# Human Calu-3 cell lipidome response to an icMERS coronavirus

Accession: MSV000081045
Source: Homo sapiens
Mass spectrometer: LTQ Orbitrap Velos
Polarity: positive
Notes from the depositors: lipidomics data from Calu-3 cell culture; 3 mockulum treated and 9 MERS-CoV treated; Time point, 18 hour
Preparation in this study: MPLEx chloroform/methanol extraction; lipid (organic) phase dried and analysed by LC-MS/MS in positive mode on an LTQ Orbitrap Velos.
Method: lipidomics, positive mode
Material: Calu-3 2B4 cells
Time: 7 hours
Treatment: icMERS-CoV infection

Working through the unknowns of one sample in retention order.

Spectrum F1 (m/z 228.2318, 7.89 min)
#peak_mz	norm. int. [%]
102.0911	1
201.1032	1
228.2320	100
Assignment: C14H30NO+; most likely C14H29NO as [M+H]+. No structure assigned. This scan alone may not settle the call.
Candidates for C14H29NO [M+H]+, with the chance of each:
- Tetradecanamide, CCCCCCCCCCCCCC(N)=O (28%)
- N-dodecylacetamide, CCCCCCCCCCCCNC(C)=O (4%)
- other (68%)
Assigned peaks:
- m/z 228.2320 C14H30NO+ precursor
- m/z 102.0911 C5H12NO+

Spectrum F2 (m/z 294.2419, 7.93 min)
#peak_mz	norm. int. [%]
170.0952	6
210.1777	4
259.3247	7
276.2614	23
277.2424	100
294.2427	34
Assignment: Best ion formula, uncertain: C18H32NO2+. This scan alone may not settle the call.

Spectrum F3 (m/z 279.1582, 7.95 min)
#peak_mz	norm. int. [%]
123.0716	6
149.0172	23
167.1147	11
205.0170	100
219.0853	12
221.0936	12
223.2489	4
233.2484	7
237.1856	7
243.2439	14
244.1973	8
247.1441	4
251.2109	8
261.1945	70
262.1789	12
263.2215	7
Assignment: The ion is C16H23O4+. This scan alone may not settle the call. Some main peaks are unassigned, so the spectrum may be mixed.

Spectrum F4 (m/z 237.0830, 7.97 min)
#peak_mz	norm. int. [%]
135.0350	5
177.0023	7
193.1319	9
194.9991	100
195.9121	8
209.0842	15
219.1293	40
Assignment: Probably not a sample metabolite as such: calcium adduct ion, CaC8H21O3S+. This scan alone may not settle the call.

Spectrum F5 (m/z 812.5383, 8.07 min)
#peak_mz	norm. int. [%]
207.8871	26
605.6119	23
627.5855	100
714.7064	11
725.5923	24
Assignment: Tentatively the lipid PS 38:4 (C44H78NO10P, [M+H]+). This scan alone may not settle the call.

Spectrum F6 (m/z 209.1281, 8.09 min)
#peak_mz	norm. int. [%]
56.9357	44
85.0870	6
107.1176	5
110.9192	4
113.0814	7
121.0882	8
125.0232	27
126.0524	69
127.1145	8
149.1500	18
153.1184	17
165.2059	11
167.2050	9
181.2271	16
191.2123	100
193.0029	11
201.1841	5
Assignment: Best ion formula, uncertain: C11H17N2O2+. Some main peaks are unassigned, so the spectrum may be mixed.

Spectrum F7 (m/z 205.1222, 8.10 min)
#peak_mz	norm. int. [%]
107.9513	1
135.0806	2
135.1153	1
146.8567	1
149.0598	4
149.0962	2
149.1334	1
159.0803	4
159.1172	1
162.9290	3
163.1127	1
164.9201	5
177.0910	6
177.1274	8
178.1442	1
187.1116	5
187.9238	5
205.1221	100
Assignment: C13H17O2+; most likely C13H16O2 as [M+H]+. No structure assigned.
Assigned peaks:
- m/z 205.1221 C13H17O2+ precursor
- m/z 187.1116 C13H15O+
- m/z 177.1274 C12H17O+
- m/z 177.0910 C11H13O2+
- m/z 159.1172 C12H15+
- m/z 159.0803 C11H11O+
- m/z 149.0962 C10H13O+
- m/z 149.0598 C9H9O2+
- m/z 135.0806 C9H11O+

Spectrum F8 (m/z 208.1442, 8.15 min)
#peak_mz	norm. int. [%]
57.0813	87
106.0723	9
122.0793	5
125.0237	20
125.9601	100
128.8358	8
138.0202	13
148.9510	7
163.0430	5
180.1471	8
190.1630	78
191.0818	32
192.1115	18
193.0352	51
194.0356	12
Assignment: Best ion formula, uncertain: C11H18N3O+. This scan alone may not settle the call. Some main peaks are unassigned, so the spectrum may be mixed.
